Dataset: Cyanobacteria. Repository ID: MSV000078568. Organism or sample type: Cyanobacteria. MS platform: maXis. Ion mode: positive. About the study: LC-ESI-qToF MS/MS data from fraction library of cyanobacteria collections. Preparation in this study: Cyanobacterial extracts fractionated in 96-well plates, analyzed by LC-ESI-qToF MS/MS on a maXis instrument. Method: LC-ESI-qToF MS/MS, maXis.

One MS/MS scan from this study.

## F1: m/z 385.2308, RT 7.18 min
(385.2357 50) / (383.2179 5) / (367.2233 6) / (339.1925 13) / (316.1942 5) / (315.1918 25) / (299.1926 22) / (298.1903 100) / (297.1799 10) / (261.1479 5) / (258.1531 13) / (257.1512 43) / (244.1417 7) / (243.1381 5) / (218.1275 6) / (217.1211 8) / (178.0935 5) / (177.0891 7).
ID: Best ion formula, uncertain: C22H34NaO4+. (p = 0.60).
Assigned peaks: 297.1799 = C18H26NaO2+ (C4H8O2 lost); 339.1925 = C20H28NaO3+ (C2H6O lost); 367.2233 = C22H32NaO3+ (H2O lost); 385.2357 = C22H34NaO4+ precursor
